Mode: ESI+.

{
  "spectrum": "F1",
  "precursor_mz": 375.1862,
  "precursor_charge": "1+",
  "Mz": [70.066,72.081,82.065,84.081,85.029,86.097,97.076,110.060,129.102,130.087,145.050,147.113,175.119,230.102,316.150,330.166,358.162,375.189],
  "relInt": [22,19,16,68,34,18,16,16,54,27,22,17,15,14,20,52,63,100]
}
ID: Likely formula C15H26N4O7 ([M+H]+, ion C15H27N4O7+). tR 0.3 min.
Peaks:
- 375.189 = precursor
- 358.162 = C15H24N3O7+
- 330.166 = C14H24N3O6+
- 316.150 = C13H22N3O6+
- 230.102 = C10H16NO5+
- 175.119 = C6H15N4O2+
- 147.113 = C6H15N2O2+
- 130.087 = C6H12NO2+
- 110.060 = C6H8NO+
- 97.076 = C5H9N2+
- 86.097 = C5H12N+
- 85.029 = C4H5O2+
- 84.081 = C5H10N+
- 82.065 = C5H8N+
- 72.081 = C4H10N+
- 70.066 = C4H8N+

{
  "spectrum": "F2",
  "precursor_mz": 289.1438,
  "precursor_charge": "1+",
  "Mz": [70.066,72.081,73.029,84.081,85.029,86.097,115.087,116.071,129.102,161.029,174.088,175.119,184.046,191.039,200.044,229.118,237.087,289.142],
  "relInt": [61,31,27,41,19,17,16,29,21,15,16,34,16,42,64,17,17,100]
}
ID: Low-mass fragments fit 116.071 C5H10NO2+, 115.087 C5H11N2O+, 86.097 C5H12N+, 85.029 C4H5O2+, 84.081 C5H10N+, 73.029 C3H5O2+, 72.081 C4H10N+, 70.066 C4H8N+. Often a marker: 86.097 (leucine or isoleucine immonium), 84.081 (lysine or pipecolate immonium), 70.066 (proline immonium); isomers are possible. No confident formula. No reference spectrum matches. tR 0.3 min.

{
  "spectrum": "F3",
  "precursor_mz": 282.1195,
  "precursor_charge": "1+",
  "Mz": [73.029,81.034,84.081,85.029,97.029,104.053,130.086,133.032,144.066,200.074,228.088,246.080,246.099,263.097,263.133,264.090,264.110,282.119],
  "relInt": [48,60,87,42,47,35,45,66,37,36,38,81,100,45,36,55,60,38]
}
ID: Tentative composition C10H20NO8+. tR 0.3 min.
Peaks:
- 282.119 = precursor
- 264.110 = C10H18NO7+
- 246.099 = C10H16NO6+
- 228.088 = C10H14NO5+
- 144.066 = C6H10NO3+
- 130.086 = C6H12NO2+
- 97.029 = C5H5O2+
- 85.029 = C4H5O2+
- 84.081 = C5H10N+
- 81.034 = C5H5O+
- 73.029 = C3H5O2+

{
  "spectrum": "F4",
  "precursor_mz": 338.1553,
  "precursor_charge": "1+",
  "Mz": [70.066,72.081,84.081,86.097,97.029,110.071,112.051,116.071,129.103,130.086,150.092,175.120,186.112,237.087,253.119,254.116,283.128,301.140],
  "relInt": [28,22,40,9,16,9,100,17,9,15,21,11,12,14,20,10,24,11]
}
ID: Low-mass fragments fit 116.071 C5H10NO2+, 86.097 C5H12N+, 84.081 C5H10N+, 72.081 C4H10N+, 70.066 C4H8N+. Often a marker: 84.081 (lysine or pipecolate immonium), 70.066 (proline immonium); isomers are possible. Ranked ion formulas (unconfirmed): C12H24N3O8+ (score 0.09, explains 92%). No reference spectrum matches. tR 0.3 min.

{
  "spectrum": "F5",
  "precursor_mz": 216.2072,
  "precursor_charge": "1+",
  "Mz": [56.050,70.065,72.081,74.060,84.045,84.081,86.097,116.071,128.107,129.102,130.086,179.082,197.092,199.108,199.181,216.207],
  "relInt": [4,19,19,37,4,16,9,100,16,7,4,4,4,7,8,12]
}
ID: Likely formula C11H25N3O ([M+H]+, ion C11H26N3O+). tR 0.4 min.
Peaks:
- 216.207 = precursor
- 199.181 = C11H23N2O+
- 128.107 = C7H14NO+
- 86.097 = C5H12N+
- 84.081 = C5H10N+
- 74.060 = C3H8NO+
- 72.081 = C4H10N+
- 70.065 = C4H8N+
- 56.050 = C3H6N+

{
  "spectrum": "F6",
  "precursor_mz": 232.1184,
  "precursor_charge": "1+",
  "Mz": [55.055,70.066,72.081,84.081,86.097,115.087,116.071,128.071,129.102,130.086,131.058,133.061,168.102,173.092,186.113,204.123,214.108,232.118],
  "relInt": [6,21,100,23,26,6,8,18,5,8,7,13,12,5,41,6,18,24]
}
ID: Likely formula C10H17NO5 ([M+H]+, ion C10H18NO5+). Class: Carboxylic acids and derivatives. tR 0.3 min.
Peaks:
- 232.118 = precursor
- 214.108 = C10H16NO4+
- 204.123 = C9H18NO4+
- 186.113 = C9H16NO3+
- 168.102 = C9H14NO2+
- 130.086 = C6H12NO2+
- 128.071 = C6H10NO2+
- 116.071 = C5H10NO2+
- 86.097 = C5H12N+
- 84.081 = C5H10N+
- 72.081 = C4H10N+
- 70.066 = C4H8N+
- 55.055 = C4H7+

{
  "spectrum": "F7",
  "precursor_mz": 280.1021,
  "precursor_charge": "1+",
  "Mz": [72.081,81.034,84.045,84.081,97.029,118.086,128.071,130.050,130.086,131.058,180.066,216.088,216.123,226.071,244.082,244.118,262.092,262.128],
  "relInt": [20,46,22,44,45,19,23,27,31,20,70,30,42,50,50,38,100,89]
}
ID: Tentative composition C10H18NO8+. Another ion of the same compound would help confirm this. tR 0.3 min.
Peaks:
- 262.092 = C10H16NO7+
- 244.082 = C10H14NO6+
- 226.071 = C10H12NO5+
- 216.088 = C9H14NO5+
- 180.066 = C9H10NO3+
- 130.086 = C6H12NO2+
- 130.050 = C5H8NO3+
- 128.071 = C6H10NO2+
- 118.086 = C5H12NO2+
- 97.029 = C5H5O2+
- 84.081 = C5H10N+
- 84.045 = C4H6NO+
- 81.034 = C5H5O+
- 72.081 = C4H10N+

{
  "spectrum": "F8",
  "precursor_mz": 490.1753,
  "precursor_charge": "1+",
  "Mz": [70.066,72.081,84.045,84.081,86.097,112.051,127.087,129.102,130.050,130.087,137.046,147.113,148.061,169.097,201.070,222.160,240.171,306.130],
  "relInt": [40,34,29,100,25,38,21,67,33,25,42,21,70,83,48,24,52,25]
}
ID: Low-mass fragments fit 130.050 C5H8NO3+, 86.097 C5H12N+, 84.081 C5H10N+, 84.045 C4H6NO+, 72.081 C4H10N+, 70.066 C4H8N+. Often a marker: 86.097 (leucine or isoleucine immonium), 84.081 (lysine or pipecolate immonium), 84.045 (glutamate or glutamine fragment); isomers are possible. No confident formula. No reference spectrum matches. tR 0.3 min.

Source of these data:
Source: Mus musculus
Mass spectrometer: QExactive
Preparation in this study: Fecal pellets dried, homogenized, extracted with 50% methanol, resuspended in 50:50 methanol/water. UHPLC Kinetex C18 with water/acetonitrile 0.1% formic acid gradient, Q Exactive, positive mode, data-dependent MS2.
Strain: DBA/2J
Material: feces
Time: 1 week
Data set: Mouse Paroxetine administration
